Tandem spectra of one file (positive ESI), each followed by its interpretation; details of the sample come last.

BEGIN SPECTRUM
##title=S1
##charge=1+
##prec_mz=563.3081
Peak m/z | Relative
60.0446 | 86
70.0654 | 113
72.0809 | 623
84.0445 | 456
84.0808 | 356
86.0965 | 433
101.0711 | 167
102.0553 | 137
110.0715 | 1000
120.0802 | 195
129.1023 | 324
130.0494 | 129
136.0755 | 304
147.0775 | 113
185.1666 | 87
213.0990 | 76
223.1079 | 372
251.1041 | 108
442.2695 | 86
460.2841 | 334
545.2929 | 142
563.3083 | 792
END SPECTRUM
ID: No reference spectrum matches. Formula: undetermined. Fragments with one fitting formula: 136.0755 C8H10NO+, 130.0494 C5H8NO3+, 129.1023 C6H13N2O+, 110.0715 C5H8N3+, 102.0553 C4H8NO2+, 101.0711 C4H9N2O+, 86.0965 C5H12N+, 84.0808 C5H10N+, 84.0445 C4H6NO+, 72.0809 C4H10N+, 70.0654 C4H8N+, 60.0446 C2H6NO+. The spectrum may be mixed. It comes off at 7.0 min. Energy setting: 32.

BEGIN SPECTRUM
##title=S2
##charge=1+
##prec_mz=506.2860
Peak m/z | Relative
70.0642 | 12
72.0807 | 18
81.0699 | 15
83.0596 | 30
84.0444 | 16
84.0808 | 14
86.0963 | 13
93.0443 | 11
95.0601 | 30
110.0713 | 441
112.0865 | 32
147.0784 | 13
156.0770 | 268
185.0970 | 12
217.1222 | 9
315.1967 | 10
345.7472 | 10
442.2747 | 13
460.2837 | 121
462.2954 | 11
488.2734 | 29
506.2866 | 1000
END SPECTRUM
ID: Likely formula C26H39N3O7 ([M+H]+, ion C26H40N3O7+). It comes off at 7.0 min. Energy setting: 32.
Peak formulas, by exact mass: 506.2866 precursor; 156.0770 C6H10N3O2+; 112.0865 C5H10N3+; 110.0713 C5H8N3+; 95.0601 C5H7N2+; 83.0596 C4H7N2+; 72.0807 C4H10N+

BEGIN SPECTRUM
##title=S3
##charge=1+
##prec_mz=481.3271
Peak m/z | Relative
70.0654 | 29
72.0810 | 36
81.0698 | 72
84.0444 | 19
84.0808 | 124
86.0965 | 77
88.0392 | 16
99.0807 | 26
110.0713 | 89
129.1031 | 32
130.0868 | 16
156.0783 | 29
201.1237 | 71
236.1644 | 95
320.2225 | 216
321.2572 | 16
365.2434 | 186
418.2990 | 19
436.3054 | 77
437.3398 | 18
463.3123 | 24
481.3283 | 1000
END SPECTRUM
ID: Tentative composition C26H45N2O6+. The spectrum may be mixed. It comes off at 7.0 min. Energy setting: 32.
Peak formulas, by exact mass: 481.3283 precursor; 436.3054 C25H42NO5+ (CH3NO lost); 365.2434 C20H33N2O4+ (C6H12O2 lost); 321.2572 C24H33+ (C2H12N2O6 lost); 320.2225 C19H30NO3+ (C7H15NO3 lost); 236.1644 C14H22NO2+; 201.1237 C9H17N2O3+; 130.0868 C6H12NO2+; 129.1031 C6H13N2O+; 99.0807 C6H11O+; 88.0392 C3H6NO2+; 86.0965 C5H12N+; 84.0808 C5H10N+; 84.0444 C4H6NO+; 81.0698 C6H9+; 72.0810 C4H10N+; 70.0654 C4H8N+

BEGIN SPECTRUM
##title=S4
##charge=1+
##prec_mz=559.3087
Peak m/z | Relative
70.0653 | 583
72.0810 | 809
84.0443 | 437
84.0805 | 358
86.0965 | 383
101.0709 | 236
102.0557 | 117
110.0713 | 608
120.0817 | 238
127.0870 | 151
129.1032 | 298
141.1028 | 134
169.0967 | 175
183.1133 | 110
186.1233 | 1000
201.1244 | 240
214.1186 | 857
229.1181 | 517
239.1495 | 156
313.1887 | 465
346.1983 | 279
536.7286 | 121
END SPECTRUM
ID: Likely formula C24H42N6O9 ([M+H]+, ion C24H43N6O9+). Class: Carboxylic acids and derivatives. A better scan would help confirm this. It comes off at 7.0 min. Energy setting: 32.
Peak formulas, by exact mass: 346.1983 C15H28N3O6+; 313.1887 C16H27NO5+•; 229.1181 C10H17N2O4+; 214.1186 C9H16N3O3+; 201.1244 C9H17N2O3+; 186.1233 C8H16N3O2+; 183.1133 C9H15N2O2+; 169.0967 C8H13N2O2+; 141.1028 C7H13N2O+; 129.1032 C6H13N2O+; 127.0870 C6H11N2O+; 120.0817 C8H10N+; 110.0713 C5H8N3+; 102.0557 C4H8NO2+; 101.0709 C4H9N2O+; 86.0965 C5H12N+; 84.0805 C5H10N+; 84.0443 C4H6NO+; 72.0810 C4H10N+; 70.0653 C4H8N+
Chance of each structure for C24H42N6O9 [M+H]+: 14% CC(C)C(NC(=O)C(CCC(=O)O)NC(=O)C(NC(=O)C(NC(=O)C(N)CC(N)=O)C(C)C)C(C)C)C(=O)O (in silico); 86% not listed

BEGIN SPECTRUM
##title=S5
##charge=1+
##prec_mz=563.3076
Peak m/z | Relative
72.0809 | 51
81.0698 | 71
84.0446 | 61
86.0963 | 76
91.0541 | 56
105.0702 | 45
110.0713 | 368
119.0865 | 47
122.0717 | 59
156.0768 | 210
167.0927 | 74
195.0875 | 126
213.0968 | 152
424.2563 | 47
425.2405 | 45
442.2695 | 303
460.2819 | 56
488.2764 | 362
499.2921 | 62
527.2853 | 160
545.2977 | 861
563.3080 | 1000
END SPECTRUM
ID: Tentative composition C28H43N4O8+. It comes off at 7.0 min. Energy setting: 32.
Peak formulas, by exact mass: 563.3080 precursor; 545.2977 C28H41N4O7+ (H2O lost); 527.2853 C28H39N4O6+ (2 H2O lost); 499.2921 C27H39N4O5+ (CH2O2 + H2O lost); 488.2764 C26H38N3O6+ (C2H5NO2 lost); 460.2819 C25H38N3O5+ (C3H5NO3 lost); 442.2695 C25H36N3O4+ (C3H7NO4 lost); 425.2405 C20H33N4O6+ (C8H10O2 lost); 213.0968 C7H17O7+; 195.0875 C8H11N4O2+; 167.0927 C7H11N4O+; 156.0768 C6H10N3O2+; 122.0717 C6H8N3+; 119.0865 C9H11+; 110.0713 C5H8N3+; 105.0702 C8H9+; 91.0541 C7H7+; 86.0963 C5H12N+; 84.0446 C4H6NO+; 81.0698 C6H9+; 72.0809 C4H10N+

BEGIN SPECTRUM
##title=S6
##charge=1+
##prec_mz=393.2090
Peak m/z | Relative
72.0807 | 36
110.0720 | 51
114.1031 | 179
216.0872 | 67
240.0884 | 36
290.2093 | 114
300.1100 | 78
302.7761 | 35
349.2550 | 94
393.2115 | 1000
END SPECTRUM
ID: Ion formula C16H34NaO9+; adduct and structure open. Another ion of the same compound would help confirm this. The spectrum may be mixed. It comes off at 7.0 min. Energy setting: 32.

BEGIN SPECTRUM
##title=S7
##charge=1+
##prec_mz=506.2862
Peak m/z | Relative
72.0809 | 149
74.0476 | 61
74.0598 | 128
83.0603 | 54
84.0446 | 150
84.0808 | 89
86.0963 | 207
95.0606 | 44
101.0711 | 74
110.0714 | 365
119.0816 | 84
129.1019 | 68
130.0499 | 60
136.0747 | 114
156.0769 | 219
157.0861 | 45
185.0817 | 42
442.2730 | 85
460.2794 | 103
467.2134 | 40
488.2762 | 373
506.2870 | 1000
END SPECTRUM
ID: Tentative composition C26H40N3O7+. The spectrum may be mixed. It comes off at 7.0 min. Energy setting: 32.
Peak formulas, by exact mass: 506.2870 precursor; 488.2762 C26H38N3O6+ (H2O lost); 460.2794 C25H38N3O5+ (CH2O2 lost); 185.0817 C9H13O4+; 157.0861 C8H13O3+; 156.0769 C6H10N3O2+; 130.0499 C5H8NO3+; 129.1019 C6H13N2O+; 119.0816 C4H11N2O2+; 110.0714 C5H8N3+; 101.0711 C4H9N2O+; 95.0606 C5H7N2+; 86.0963 C5H12N+; 84.0808 C5H10N+; 84.0446 C4H6NO+; 83.0603 C4H7N2+; 74.0598 C3H8NO+; 72.0809 C4H10N+

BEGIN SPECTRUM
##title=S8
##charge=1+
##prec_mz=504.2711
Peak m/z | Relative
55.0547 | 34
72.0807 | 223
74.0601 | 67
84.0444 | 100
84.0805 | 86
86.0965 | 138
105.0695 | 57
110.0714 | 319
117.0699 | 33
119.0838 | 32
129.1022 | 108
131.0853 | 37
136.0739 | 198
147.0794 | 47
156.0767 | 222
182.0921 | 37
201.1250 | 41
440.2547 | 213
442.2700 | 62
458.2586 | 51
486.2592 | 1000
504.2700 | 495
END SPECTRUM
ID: Likely formula C26H37N3O7 ([M+H]+, ion C26H38N3O7+). It comes off at 7.1 min. Energy setting: 32.
Peak formulas, by exact mass: 504.2700 precursor; 486.2592 C26H36N3O6+ (H2O lost); 442.2700 C25H36N3O4+ (CH2O3 lost); 440.2547 C25H34N3O4+ (CH2O2 + H2O lost); 156.0767 C6H10N3O2+; 129.1022 C6H13N2O+; 110.0714 C5H8N3+; 105.0695 C8H9+; 86.0965 C5H12N+; 84.0805 C5H10N+; 84.0444 C4H6NO+; 74.0601 C3H8NO+; 72.0807 C4H10N+

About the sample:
Species: Homo sapiens
Acquired on: Thermo Q Exactive HF-X Orbitrap
Preparation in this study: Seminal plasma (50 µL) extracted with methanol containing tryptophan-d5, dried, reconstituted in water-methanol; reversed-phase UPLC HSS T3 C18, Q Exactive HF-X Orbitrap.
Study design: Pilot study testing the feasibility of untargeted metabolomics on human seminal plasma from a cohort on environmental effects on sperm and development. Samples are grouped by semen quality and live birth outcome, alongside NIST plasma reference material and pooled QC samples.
Clinical group: normal semen quality
Material: seminal plasma
Birth outcome: Not-live birth
This injection: seminal quality: NSQ
Data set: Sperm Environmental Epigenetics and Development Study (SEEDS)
